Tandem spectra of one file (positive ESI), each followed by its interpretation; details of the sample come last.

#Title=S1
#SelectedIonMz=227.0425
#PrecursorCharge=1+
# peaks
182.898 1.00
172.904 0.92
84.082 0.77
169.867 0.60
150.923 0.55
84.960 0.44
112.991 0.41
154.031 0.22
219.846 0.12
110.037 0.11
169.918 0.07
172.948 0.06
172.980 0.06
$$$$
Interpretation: Likely inorganic or metal-containing ion. Retention 268 s.

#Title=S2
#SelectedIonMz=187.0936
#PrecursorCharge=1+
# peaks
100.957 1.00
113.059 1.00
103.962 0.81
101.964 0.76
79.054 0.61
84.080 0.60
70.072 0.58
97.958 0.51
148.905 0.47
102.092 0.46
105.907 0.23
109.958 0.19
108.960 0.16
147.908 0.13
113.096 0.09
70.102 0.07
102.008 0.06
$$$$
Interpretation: Unknown. Retention 304 s.

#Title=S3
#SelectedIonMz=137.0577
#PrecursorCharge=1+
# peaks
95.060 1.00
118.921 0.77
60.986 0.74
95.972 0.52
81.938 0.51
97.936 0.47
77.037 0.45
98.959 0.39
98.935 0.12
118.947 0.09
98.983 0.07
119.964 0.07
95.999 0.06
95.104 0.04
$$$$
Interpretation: Precursor loses C2H4O2 to 77.037. Retention 301 s.

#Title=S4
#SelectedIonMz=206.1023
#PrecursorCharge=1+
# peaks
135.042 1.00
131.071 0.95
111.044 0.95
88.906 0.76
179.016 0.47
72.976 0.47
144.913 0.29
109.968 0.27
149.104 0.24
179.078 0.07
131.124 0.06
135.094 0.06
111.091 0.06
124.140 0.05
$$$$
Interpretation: Precursor loses C2H5NO2 to 131.071. Retention 266 s.

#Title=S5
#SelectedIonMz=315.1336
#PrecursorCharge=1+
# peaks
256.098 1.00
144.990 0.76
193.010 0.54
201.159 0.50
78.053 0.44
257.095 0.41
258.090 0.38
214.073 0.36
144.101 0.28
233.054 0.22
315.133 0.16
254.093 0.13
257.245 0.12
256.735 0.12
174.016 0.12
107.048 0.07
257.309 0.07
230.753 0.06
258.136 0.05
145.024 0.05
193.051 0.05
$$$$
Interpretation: Best ion formula, uncertain: C17H19N2O4+. Retention 252 s.

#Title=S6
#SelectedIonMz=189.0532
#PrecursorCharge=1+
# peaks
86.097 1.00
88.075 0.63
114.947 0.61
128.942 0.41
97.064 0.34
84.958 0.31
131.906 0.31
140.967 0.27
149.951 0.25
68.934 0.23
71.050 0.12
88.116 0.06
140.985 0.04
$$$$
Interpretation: Unknown. Retention 293 s.

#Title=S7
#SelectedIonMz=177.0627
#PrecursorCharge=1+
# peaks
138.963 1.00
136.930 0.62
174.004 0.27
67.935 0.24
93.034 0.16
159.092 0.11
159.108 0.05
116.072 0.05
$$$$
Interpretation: Unassigned. Retention 255 s.

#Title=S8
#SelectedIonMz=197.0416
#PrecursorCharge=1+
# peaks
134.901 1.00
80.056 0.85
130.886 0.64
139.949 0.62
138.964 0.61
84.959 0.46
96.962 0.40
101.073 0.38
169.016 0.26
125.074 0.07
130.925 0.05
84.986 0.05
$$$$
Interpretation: Likely inorganic or metal-containing ion. Retention 262 s.

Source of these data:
Sample origin: Homo sapiens
Instrument: 6540 Q-TOF LC/MS
This injection: treatment: IL-12/IL-18 cytokines; time: 16 h; material: MAIT cells (CD161+ TCR Va7.2+), intracellular extract
Project: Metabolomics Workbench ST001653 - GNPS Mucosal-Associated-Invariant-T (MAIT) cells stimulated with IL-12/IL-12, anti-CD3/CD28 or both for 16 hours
